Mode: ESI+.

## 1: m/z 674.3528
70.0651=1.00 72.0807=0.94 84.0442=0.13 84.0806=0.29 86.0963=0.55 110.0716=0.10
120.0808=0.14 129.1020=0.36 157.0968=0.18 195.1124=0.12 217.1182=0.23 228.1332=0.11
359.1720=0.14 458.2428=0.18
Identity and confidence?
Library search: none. Formula: undetermined. Small ions: 157.0968 C7H13N2O2+, 129.1020 C6H13N2O+, 120.0808 C8H10N+, 86.0963 C5H12N+, 84.0806 C5H10N+, 84.0442 C4H6NO+, 72.0807 C4H10N+, 70.0651 C4H8N+. Commonly read as 86.0963 (leucine or isoleucine immonium), 84.0806 (lysine or pipecolate immonium), 70.0651 (proline immonium), though other structures fit. Observed at 4.1 min.

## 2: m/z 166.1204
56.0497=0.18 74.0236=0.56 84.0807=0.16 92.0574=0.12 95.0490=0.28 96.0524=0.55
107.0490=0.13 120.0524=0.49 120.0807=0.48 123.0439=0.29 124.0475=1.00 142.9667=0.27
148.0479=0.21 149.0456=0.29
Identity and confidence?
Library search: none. Formula: undetermined. Small ions: 120.0807 C8H10N+, 84.0807 C5H10N+, 56.0497 C3H6N+. Commonly read as 120.0807 (phenylalanine immonium), 84.0807 (lysine or pipecolate immonium), though other structures fit. Observed at 1.1 min.

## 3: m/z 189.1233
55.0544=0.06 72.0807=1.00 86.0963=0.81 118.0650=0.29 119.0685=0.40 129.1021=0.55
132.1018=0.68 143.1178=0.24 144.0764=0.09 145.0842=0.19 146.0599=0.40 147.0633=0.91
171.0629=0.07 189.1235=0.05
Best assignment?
[M+H]+ of C8H16N2O3; a weak lead is Gly-Ile, CCC(C)C(NC(=O)CN)C(=O)O or something close to it. Likely class: Carboxylic acids and derivatives. Observed at 3.1 min.
Assigned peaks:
- 55.0544 C4H7+
- 72.0807 C4H10N+
- 86.0963 C5H12N+
- 118.0650 C8H8N+ loss of H9NO3
- 129.1021 C6H13N2O+ loss of C2H4O2
- 132.1018 C6H14NO2+ loss of C2H3NO
- 143.1178 C7H15N2O+ loss of CH2O2
- 189.1235 precursor
Possible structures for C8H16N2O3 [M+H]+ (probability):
- 0.30 Gly-Leu, CC(C)CC(NC(=O)CN)C(=O)O
- 0.11 Gly-Ile, CCC(C)C(NC(=O)CN)C(=O)O
- 0.59 none of these

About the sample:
Sample origin: Mus musculus
Mass spectrometer: Q Exactive
Genotype: heterozygous Baat knockout
Extract: 70% methanol
Material: feces
Project: BAAT knockout mouse metabolome
Tags: Mouse, bile acid, BAAT
